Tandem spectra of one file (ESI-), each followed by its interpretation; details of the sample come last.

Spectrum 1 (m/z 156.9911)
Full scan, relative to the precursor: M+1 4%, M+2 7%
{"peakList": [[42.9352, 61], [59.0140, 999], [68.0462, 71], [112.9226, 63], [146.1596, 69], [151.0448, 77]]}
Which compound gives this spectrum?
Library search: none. No formula scored well. Neutral losses: H3PO4 to 59.0140. tR 6.7 min. CE 77.

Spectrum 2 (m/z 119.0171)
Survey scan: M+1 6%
{"peakList": [[60.9752, 181, "CHOS- (C3H6O lost)"], [76.9701, 501, "CHO2S- (C3H6 lost)"], [81.0592, 72], [88.0369, 78], [119.0171, 999, "C4H7O2S- (precursor)"]]}
What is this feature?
Best ion formula, uncertain: C4H7O2S-. Confidence 0.51. tR 6.7 min. CE 77.

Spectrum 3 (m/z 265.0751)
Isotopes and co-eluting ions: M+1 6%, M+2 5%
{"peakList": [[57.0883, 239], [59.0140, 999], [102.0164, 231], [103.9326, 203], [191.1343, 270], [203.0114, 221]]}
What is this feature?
Ion formula C10H17O6S-; adduct and structure open. A better scan would help confirm this. Some main peaks are unassigned, so the spectrum may be mixed. tR 6.7 min. CE 77.

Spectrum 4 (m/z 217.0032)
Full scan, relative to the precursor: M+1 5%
{"peakList": [[59.0139, 999, "C2H3O2-"], [101.1106, 44], [174.9927, 337, "C2H7O7S- (C2H2O lost)"], [217.0029, 120, "C4H9O8S- (precursor)"]]}
Annotation?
Best ion formula, uncertain: C4H9O8S-. Another ion of the same compound would help confirm this. Confidence 0.72. tR 6.7 min. CE 77.

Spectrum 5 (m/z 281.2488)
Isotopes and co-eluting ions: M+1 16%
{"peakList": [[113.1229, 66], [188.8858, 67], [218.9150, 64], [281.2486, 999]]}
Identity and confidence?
Ion formula C18H33O2-; adduct and structure open. tR 6.7 min. CE 77.

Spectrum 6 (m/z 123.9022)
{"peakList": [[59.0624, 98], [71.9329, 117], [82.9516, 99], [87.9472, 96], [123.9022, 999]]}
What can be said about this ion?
Likely inorganic or metal-containing ion. Confidence 0.65. tR 6.7 min. CE 77.

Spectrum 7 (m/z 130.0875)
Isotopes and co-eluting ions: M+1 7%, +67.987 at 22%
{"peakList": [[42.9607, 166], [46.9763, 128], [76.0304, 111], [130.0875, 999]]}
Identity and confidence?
Ion formula C6H12NO2-; adduct and structure open. tR 6.7 min. CE 77.

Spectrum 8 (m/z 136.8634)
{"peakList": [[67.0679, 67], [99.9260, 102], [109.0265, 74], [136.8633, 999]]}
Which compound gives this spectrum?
Likely inorganic or metal-containing ion. A better scan would help confirm this. Confidence 0.73. The spectrum may be mixed. tR 6.8 min. CE 77.

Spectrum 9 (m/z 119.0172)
{"peakList": [[60.9754, 155, "CHOS- (C3H6O lost)"], [76.9702, 586, "CHO2S- (C3H6 lost)"], [119.0173, 999, "C4H7O2S- (precursor)"]]}
Annotation?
Best ion formula, uncertain: C4H7O2S-. Class: Sulfonyls. Confidence 0.51. tR 6.8 min. CE 77.

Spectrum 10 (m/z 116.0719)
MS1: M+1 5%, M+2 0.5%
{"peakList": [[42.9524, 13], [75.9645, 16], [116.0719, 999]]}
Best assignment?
Ion formula C5H10NO2-; adduct and structure open. A better scan would help confirm this. tR 6.8 min. CE 77.

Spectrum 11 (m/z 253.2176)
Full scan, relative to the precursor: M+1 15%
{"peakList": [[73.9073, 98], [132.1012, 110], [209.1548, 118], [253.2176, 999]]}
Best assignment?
A weak lead: FA 16:1, C16H30O2, [M-H]-. tR 6.8 min. CE 77.

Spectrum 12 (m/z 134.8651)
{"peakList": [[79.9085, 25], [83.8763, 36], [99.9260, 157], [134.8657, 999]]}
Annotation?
Likely inorganic or metal-containing ion. A better scan would help confirm this. Confidence 0.78. The spectrum may be mixed. tR 6.8 min. CE 77.

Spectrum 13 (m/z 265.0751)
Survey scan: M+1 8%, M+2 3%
{"peakList": [[55.9941, 197], [59.0140, 999, "C2H3O2-"], [121.0885, 487], [136.8501, 189]]}
Best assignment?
Best ion formula, uncertain: C10H17O6S-. A better scan would help confirm this. Confidence 0.87. tR 6.8 min. CE 77.

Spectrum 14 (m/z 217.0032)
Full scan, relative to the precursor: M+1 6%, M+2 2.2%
{"peakList": [[59.0140, 999, "C2H3O2-"], [174.1500, 52], [174.9930, 335, "C2H7O7S- (C2H2O lost)"], [217.0052, 82, "C4H9O8S- (precursor)"]]}
Best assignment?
Ion C4H9O8S-, likely [M+HCOO]- of C3H8O6S; structure open. Another ion of the same compound would help confirm this. Confidence 0.71. tR 6.8 min. CE 77.

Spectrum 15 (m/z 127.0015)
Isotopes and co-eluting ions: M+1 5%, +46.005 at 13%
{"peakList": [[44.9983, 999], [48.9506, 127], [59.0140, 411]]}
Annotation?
Likely salt cluster ion: C3H4O4Na-. A better scan would help confirm this. Confidence 0.95. tR 6.8 min. CE 77.

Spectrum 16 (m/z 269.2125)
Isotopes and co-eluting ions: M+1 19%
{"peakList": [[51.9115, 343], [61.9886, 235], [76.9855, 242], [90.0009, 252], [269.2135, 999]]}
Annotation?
Best ion formula, uncertain: C16H29O3-. tR 6.8 min. CE 77.

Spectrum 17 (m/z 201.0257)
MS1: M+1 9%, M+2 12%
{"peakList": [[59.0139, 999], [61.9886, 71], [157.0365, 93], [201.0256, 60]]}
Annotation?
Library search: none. Ranked ion formulas (unconfirmed): C5H13O4S2- (score 0.08, explains 52%). tR 6.8 min. CE 77.

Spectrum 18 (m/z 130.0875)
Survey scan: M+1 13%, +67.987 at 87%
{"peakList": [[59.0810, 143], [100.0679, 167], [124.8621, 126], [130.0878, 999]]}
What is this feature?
Ion formula C6H12NO2-; adduct and structure open. tR 6.8 min. CE 77.

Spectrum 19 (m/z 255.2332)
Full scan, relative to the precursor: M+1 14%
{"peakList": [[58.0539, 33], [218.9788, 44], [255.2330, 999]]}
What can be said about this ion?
Best ion formula, uncertain: C16H31O2-. A better scan would help confirm this. tR 6.8 min. CE 77.

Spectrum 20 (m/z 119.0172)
{"peakList": [[59.9672, 102], [60.9750, 165, "CHOS- (C3H6O lost)"], [76.9703, 859, "CHO2S- (C3H6 lost)"], [85.0368, 75], [101.0070, 116, "C4H5OS- (H2O lost)"], [119.0171, 999, "C4H7O2S- (precursor)"]]}
What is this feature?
Best ion formula, uncertain: C4H7O2S-. Confidence 0.51. The spectrum may be mixed. tR 6.8 min. CE 77.

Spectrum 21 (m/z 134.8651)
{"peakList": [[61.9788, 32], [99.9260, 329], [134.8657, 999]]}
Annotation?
Likely inorganic or metal-containing ion. A better scan would help confirm this. Confidence 0.78. The spectrum may be mixed. tR 6.8 min. CE 77.

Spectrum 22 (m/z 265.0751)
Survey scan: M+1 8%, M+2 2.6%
{"peakList": [[59.0139, 999, "C2H3O2-"], [96.9607, 179, "HO4S-"], [121.0885, 503], [158.0098, 153]]}
What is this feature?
Ion C10H17O6S-, likely [M-H]- of C10H18O6S; structure open. A better scan would help confirm this. Confidence 0.73. tR 6.9 min. CE 77.

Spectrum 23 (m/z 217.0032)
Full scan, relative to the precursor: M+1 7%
{"peakList": [[59.0139, 999, "C2H3O2-"], [77.0139, 60], [111.8854, 57], [121.0909, 56], [174.9928, 235, "C2H7O7S- (C2H2O lost)"], [217.0036, 100, "C4H9O8S- (precursor)"]]}
What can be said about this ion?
Best ion formula, uncertain: C4H9O8S-. Another ion of the same compound would help confirm this. Confidence 0.73. tR 6.9 min. CE 77.

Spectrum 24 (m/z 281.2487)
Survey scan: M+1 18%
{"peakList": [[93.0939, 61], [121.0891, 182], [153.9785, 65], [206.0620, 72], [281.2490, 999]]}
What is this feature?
Ion formula C18H33O2-; adduct and structure open. tR 6.9 min. CE 77.

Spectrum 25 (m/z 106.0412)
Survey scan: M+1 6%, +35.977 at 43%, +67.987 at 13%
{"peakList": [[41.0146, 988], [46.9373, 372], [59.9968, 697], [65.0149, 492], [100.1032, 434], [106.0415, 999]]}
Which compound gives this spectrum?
Ion C5H4N3-, likely [M-H]- of C5H5N3; structure open. tR 6.9 min. CE 77.

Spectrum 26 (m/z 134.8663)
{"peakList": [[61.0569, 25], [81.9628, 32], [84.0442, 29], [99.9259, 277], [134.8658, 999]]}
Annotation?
Likely inorganic or metal-containing ion. Confidence 0.65. The spectrum may be mixed. tR 6.9 min. CE 77.

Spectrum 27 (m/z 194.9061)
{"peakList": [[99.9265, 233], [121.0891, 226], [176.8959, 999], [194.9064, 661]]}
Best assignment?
Likely inorganic or metal-containing ion. A better scan would help confirm this. Confidence 0.78. tR 6.9 min. CE 77.

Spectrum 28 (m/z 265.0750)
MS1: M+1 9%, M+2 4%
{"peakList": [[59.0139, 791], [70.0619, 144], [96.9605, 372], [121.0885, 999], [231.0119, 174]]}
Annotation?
Best ion formula, uncertain: C10H17O6S-. A better scan would help confirm this. Some main peaks are unassigned, so the spectrum may be mixed. tR 6.9 min. CE 77.

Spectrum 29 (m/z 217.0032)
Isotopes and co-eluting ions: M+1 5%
{"peakList": [[59.0139, 999, "C2H3O2-"], [105.0157, 65], [174.9929, 293, "C2H7O7S- (C2H2O lost)"], [186.0786, 60]]}
Best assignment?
Ion C4H9O8S-, likely [M+HCOO]- of C3H8O6S; structure open. Another ion of the same compound would help confirm this. Confidence 0.71. tR 6.9 min. CE 77.

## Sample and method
Organism: Escherichia coli
Instrument: Thermo Orbitrap Exploris 240
Strain: clinical isolate
Time: 4 h
Material: bacterial cell pellet
Dose: 4x MIC
Project: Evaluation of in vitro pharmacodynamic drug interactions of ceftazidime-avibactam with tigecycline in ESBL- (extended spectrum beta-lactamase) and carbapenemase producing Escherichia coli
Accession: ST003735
